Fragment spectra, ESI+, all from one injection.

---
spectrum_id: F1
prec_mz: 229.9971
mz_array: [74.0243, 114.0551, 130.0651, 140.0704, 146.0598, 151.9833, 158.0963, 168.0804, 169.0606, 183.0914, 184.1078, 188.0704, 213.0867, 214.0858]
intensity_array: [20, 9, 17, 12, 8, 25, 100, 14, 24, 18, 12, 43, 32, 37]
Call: Low-mass fragments fit 74.0243 C2H4NO2+. The spectrum may be mixed. RT 290 s. Energy setting: 30.

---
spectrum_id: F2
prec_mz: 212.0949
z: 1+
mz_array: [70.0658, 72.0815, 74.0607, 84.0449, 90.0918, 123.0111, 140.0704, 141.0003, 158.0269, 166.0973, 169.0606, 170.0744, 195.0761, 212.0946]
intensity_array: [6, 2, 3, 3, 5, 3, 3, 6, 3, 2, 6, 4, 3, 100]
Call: Ion formula probably C7H18NO4S+. The call may need more than this one scan. RT 293 s. Energy setting: 30.

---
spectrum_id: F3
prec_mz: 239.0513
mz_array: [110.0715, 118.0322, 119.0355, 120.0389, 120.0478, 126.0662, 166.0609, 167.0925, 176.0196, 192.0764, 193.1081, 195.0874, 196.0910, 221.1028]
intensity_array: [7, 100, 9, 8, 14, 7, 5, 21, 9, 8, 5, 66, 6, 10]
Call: Unknown. The spectrum may be mixed. RT 301 s. Energy setting: 30.

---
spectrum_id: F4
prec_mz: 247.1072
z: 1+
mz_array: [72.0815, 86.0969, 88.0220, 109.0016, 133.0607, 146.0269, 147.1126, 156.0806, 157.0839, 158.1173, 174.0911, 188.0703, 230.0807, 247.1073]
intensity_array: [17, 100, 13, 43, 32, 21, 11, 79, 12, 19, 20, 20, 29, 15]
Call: Ion formula probably C13H15N2O3+. RT 306 s. Energy setting: 30.

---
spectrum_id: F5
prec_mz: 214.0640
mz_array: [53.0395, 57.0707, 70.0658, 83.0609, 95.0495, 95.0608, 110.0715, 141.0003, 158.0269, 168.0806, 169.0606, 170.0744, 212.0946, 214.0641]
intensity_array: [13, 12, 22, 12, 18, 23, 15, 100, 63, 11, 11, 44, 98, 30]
assignment: ["C4H5+", "C4H9+", "C4H8N+", "C4H7N2+", "C6H7O+", "C5H7N2+", "C5H8N3+", "C6H5O2S+ (C2H7N3 lost)", "C6H8NO2S+ (C2H4N2 lost)", null, null, "C7H12N3S+ (CO2 lost)", null, "precursor"]
Call: Ion formula probably C8H12N3O2S+. The call may need more than this one scan. The spectrum may be mixed. RT 290 s. Energy setting: 30.
Candidates for C8H11N3O2S [M+H]+, with the chance of each: O=C(O)C1CSC(Cc2cnc[nH]2)N1 (in silico) 0.13; O=C(O)C1(Cc2cnc[nH]2)NCCS1 0.03; not listed 0.84

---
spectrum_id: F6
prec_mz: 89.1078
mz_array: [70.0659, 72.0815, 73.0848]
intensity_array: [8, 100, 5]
assignment: [null, "C4H10N+ (NH3 lost)", null]
Call: Likely formula C4H12N2 ([M+H]+, ion C4H13N2+). Class: Organonitrogen compounds. RT 290 s. Energy setting: 30.
Candidates for C4H12N2 [M+H]+, with the chance of each: Putrescine, NCCCCN 0.11; 1,1-Dimethylethylenediamine, CN(C)CCN 0.05; N-Ethylethylenediamine, CCNCCN 0.03; not listed 0.81

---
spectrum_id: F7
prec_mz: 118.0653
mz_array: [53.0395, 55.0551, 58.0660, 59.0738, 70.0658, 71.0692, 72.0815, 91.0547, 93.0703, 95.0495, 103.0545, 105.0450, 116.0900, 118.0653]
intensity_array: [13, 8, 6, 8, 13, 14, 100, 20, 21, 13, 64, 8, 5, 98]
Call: Ion formula probably C8H8N+. RT 306 s. Energy setting: 30.

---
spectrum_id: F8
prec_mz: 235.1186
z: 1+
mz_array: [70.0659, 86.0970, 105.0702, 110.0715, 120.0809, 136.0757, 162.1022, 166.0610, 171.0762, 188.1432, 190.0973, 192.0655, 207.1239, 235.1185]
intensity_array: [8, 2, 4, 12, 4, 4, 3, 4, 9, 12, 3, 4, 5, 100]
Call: Neutral losses: CO to 207.1239, CH3NO to 190.0973. Low-mass fragments fit 162.1022 C9H12N3+, 136.0757 C8H10NO+, 120.0809 C8H10N+, 110.0715 C5H8N3+, 86.0970 C5H12N+, 70.0659 C4H8N+. RT 298 s. Energy setting: 30.

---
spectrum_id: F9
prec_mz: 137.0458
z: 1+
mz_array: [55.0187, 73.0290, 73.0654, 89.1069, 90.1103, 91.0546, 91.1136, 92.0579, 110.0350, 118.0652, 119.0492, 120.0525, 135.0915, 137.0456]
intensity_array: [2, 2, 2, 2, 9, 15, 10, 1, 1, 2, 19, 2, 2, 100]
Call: Likely formula C5H4N4O ([M+H]+, ion C5H5N4O+). RT 303 s. Energy setting: 30.

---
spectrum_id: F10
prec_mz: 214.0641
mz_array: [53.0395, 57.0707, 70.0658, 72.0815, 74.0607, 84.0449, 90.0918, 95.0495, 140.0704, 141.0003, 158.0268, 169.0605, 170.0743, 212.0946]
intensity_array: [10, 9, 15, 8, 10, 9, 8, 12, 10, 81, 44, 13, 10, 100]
assignment: ["C4H5+", "C4H9+", "C4H8N+", "C4H10N+", "C3H8NO+", "C4H6NO+", null, "C6H7O+", "C7H10NO2+ (CH2N2S lost)", "C6H5O2S+ (C2H7N3 lost)", "C6H8NO2S+ (C2H4N2 lost)", null, "C7H12N3S+ (CO2 lost)", null]
Call: Likely formula C8H11N3O2S ([M+H]+, ion C8H12N3O2S+). A better scan would help confirm this. The spectrum may be mixed. RT 302 s. Energy setting: 30.

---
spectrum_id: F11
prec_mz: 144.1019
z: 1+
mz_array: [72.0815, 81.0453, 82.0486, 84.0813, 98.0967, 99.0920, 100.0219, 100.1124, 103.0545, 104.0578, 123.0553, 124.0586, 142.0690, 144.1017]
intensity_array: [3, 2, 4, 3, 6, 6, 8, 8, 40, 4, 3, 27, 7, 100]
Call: The ion is C7H14NO2+. RT 304 s. Energy setting: 30.

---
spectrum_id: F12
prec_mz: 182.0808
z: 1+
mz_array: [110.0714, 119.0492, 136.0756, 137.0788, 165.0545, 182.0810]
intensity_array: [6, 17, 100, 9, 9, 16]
assignment: [null, "C8H7O+ (CH5NO2 lost)", "C8H10NO+ (CH2O2 lost)", null, "C9H9O3+ (NH3 lost)", "precursor"]
Call: Likely Tyrosine, NC(Cc1ccc(O)cc1)C(=O)O or a close isomer (C9H11NO3, [M+H]+). Class: Carboxylic acids and derivatives. RT 292 s. Energy setting: 30.
Candidates for C9H11NO3 [M+H]+, with the chance of each: Tyrosine, NC(Cc1ccc(O)cc1)C(=O)O 0.44; not listed 0.56

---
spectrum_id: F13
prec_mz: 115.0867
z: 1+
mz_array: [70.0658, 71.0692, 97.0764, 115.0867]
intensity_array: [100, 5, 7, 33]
assignment: ["C4H8N+ (CH3NO lost)", null, "C5H9N2+ (H2O lost)", "precursor"]
Call: Likely formula C5H10N2O ([M+H]+, ion C5H11N2O+). Class: Carboxylic acids and derivatives. RT 306 s. Energy setting: 30.
Candidates, with the chance of each: 3-aminopiperidin-2-one, NC1CCCNC1=O as [M+H]+ 0.27; prolinamide, NC(=O)C1CCCN1 as [M+H]+ 0.06; Ornithine, NCCCC(N)C(=O)O as [M+H-H2O]+ 0.05; not listed 0.62

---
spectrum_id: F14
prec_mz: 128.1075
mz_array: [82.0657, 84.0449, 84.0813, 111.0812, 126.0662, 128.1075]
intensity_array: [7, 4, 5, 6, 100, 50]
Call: Ion formula probably C7H14NO+. Much of the strong signal is not assigned to this ion. RT 303 s. Energy setting: 30.

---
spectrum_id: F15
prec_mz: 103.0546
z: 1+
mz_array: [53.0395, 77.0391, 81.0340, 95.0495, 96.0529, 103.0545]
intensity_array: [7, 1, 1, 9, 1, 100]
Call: Ion formula probably C8H7+. A better scan would help confirm this. RT 291 s. Energy setting: 30.

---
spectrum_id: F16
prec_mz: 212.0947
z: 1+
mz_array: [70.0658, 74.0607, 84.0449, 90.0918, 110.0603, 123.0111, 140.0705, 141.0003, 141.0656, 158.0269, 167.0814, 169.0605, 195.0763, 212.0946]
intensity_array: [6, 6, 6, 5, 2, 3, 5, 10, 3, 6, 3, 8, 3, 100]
assignment: ["C4H8N+", "C3H8NO+", "C4H6NO+", "C4H12NO+", "C6H8NO+", "C3H7O3S+ (C4H11NO lost)", "C7H10NO2+ (H8O2S lost)", null, null, null, null, null, null, "precursor"]
Call: Ion formula probably C7H18NO4S+. The call may need more than this one scan. RT 304 s. Energy setting: 30.
Candidates for C7H17NO4S [M+H]+, with the chance of each: C[N+](C)(CCO)CCCS(=O)(=O)[O-] 0.41; not listed 0.59

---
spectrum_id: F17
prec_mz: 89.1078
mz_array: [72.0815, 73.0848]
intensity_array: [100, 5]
assignment: ["C4H10N+ (NH3 lost)", null]
Call: Likely formula C4H12N2 ([M+H]+, ion C4H13N2+). Class: Organonitrogen compounds. RT 301 s. Energy setting: 30.
Candidates for C4H12N2 [M+H]+, with the chance of each: Putrescine, NCCCCN 0.11; 1,1-Dimethylethylenediamine, CN(C)CCN 0.05; N-Ethylethylenediamine, CCNCCN 0.03; not listed 0.81

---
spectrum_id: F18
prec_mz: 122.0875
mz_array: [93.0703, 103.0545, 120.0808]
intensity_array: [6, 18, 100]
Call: No confident match or formula. RT 289 s. Energy setting: 30.

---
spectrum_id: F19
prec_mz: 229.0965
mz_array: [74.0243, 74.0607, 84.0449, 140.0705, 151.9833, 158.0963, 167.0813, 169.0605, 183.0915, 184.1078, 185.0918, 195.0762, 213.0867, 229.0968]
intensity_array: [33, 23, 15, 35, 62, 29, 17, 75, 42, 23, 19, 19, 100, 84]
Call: Ion formula probably C13H13N2O2+. The call may need more than this one scan. RT 299 s. Energy setting: 30.

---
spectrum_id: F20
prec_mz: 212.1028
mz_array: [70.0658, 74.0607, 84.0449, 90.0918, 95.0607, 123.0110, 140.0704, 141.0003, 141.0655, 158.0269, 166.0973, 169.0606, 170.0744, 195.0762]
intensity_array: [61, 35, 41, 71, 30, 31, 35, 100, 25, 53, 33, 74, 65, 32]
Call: Neutral losses: NH3 to 195.0762, CH2O2 to 166.0973. Low-mass fragments fit 169.0606 C7H9N2O3+, 166.0973 C8H12N3O+, 141.0655 C6H9N2O2+, 95.0607 C5H7N2+, 90.0918 C4H12NO+, 84.0449 C4H6NO+, 74.0607 C3H8NO+, 70.0658 C4H8N+. The spectrum may be mixed. RT 292 s. Energy setting: 30.

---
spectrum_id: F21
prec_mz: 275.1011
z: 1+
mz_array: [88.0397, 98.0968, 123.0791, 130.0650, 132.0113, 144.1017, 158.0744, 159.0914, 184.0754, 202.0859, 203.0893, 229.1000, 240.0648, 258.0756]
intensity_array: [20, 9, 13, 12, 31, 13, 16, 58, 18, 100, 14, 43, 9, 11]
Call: Neutral losses: NH3 to 258.0756. Low-mass fragments fit 159.0914 C10H11N2+, 130.0650 C9H8N+, 98.0968 C6H12N+, 88.0397 C3H6NO2+. RT 291 s. Energy setting: 30.

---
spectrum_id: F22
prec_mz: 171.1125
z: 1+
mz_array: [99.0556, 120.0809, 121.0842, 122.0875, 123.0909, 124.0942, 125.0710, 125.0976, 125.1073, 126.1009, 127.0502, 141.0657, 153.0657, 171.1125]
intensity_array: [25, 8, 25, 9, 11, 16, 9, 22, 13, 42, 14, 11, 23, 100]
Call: Likely formula C8H14N2O2 ([M+H]+, ion C8H15N2O2+). RT 296 s. Energy setting: 30.

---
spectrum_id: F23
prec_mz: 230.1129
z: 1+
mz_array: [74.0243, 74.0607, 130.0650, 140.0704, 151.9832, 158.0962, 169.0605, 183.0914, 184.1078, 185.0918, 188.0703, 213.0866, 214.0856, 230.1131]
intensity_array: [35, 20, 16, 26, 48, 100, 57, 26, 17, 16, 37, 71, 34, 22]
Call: Ion formula probably C9H16N3O4+. RT 299 s. Energy setting: 30.

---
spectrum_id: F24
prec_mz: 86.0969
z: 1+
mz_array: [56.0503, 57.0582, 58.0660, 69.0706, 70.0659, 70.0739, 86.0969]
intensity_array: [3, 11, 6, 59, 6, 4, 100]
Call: Neutral losses: NH3 to 69.0706. Low-mass fragments fit 70.0659 C4H8N+, 69.0706 C5H9+. RT 300 s. Energy setting: 30.

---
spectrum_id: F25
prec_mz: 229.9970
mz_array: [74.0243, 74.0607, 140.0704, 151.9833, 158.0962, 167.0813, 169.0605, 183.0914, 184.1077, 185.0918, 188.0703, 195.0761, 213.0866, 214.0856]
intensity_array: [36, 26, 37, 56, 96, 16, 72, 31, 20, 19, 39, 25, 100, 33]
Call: Low-mass fragments fit 74.0607 C3H8NO+, 74.0243 C2H4NO2+. The spectrum may be mixed. RT 301 s. Energy setting: 30.

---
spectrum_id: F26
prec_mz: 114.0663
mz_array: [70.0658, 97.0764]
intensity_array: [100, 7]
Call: Likely formula C4H7N3O ([M+H]+, ion C4H8N3O+). RT 300 s. Energy setting: 30.

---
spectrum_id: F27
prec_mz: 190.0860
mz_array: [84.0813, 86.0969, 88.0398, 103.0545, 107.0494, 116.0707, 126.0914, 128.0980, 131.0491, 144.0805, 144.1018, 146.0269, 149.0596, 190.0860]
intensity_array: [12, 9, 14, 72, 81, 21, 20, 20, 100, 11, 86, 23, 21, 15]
assignment: [null, null, "C3H6NO2+", "C8H7+ (C3H5NO2 lost)", "C7H7O+ (C4H5NO lost)", null, null, null, "C9H7O+ (C2H5NO lost)", "C10H10N+ (CH2O2 lost)", null, null, "C9H9O2+ (C2H3N lost)", "precursor"]
Call: Ion formula probably C11H12NO2+. RT 289 s. Energy setting: 30.

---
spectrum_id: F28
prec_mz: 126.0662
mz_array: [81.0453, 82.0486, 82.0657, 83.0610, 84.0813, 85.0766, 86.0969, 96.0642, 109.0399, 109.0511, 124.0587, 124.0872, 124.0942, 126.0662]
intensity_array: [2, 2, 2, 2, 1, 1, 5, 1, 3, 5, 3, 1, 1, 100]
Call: The ion is C5H8N3O+. A better scan would help confirm this. RT 307 s. Energy setting: 30.

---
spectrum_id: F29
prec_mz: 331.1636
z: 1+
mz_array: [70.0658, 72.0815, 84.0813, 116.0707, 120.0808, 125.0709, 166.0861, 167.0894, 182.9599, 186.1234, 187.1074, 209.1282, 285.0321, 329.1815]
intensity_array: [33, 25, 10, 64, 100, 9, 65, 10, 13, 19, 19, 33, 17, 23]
assignment: ["C4H8N+", "C4H10N+", "C5H10N+", "C5H10NO2+", "C8H10N+", "C6H9N2O+", "C9H12NO2+", null, null, null, "C8H15N2O3+", "C11H17N2O2+", null, null]
Call: Ion formula probably C18H23N2O4+. A better scan would help confirm this. RT 303 s. Energy setting: 30.

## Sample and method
Organism or sample type: Mus musculus gut microbiota
Mass spectrometer: Thermo Q Exactive Orbitrap
Method: HILIC positive mode
Time: 24 h
Material: culture medium of fecal microbiota
Treatment: 13C-cellulose
Dose: 4 g/L
Sample metadata: matrix: Media
Study: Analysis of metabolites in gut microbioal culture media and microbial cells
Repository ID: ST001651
